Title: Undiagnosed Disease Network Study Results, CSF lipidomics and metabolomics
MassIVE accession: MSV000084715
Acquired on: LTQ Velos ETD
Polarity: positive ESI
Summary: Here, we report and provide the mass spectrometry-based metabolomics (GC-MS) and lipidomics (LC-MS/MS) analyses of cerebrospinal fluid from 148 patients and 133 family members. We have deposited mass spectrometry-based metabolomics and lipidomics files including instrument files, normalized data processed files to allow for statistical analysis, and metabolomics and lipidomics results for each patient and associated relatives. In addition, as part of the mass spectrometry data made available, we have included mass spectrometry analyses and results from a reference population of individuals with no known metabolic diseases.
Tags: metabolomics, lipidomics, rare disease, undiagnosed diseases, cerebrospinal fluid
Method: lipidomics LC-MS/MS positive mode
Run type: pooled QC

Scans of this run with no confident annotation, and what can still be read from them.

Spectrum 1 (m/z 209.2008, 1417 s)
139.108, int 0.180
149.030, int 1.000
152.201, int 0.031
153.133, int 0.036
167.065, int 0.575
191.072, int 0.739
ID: The ion is C13H25N2+. A better scan would help confirm this. Some main peaks are unassigned, so the spectrum may be mixed.

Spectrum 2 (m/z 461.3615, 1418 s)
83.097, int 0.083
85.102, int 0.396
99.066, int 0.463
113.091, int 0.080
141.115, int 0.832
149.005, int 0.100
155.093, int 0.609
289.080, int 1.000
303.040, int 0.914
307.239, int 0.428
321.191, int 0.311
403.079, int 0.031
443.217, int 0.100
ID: The ion is C29H49O4+. A better scan would help confirm this. Some main peaks are unassigned, so the spectrum may be mixed.

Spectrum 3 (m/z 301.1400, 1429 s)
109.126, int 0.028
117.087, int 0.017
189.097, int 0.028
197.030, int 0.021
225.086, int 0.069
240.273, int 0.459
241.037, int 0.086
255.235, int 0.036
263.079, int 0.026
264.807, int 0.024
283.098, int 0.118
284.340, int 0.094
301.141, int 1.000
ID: Best ion formula, uncertain: C16H22NaO4+. A better scan would help confirm this.

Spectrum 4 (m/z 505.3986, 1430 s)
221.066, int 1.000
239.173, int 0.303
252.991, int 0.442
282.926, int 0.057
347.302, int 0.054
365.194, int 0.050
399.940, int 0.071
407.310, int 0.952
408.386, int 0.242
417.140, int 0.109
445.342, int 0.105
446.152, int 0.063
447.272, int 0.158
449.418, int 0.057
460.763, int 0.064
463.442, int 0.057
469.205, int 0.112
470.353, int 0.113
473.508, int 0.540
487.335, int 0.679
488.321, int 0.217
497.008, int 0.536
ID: Best ion formula, uncertain: C30H53N2O4+. A better scan would help confirm this. Some main peaks are unassigned, so the spectrum may be mixed.

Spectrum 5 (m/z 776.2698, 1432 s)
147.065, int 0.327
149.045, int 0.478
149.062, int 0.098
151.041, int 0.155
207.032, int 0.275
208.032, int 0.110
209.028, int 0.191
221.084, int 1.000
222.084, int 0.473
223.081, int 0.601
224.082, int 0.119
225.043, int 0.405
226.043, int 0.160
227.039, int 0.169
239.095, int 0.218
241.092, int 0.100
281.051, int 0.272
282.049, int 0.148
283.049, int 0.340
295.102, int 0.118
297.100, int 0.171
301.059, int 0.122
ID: Reads as siloxane background ion. Estimated probability 0.95.

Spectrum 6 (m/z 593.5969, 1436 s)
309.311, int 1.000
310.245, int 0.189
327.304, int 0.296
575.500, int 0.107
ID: Best ion formula, uncertain: C38H77N2O2+. A better scan would help confirm this. Some main peaks are unassigned, so the spectrum may be mixed.

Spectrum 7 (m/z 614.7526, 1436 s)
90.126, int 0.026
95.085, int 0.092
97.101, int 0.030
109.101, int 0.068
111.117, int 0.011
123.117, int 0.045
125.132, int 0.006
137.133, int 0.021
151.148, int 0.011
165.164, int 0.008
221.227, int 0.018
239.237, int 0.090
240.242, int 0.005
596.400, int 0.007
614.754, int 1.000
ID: Small ions: 123.117 C9H15+, 109.101 C8H13+, 95.085 C7H11+. No formula scored well. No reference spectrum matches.

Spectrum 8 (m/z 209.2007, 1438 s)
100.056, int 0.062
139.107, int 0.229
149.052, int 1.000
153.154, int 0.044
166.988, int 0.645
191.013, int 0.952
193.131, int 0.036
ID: The ion is C13H25N2+. A better scan would help confirm this. Some main peaks are unassigned, so the spectrum may be mixed.
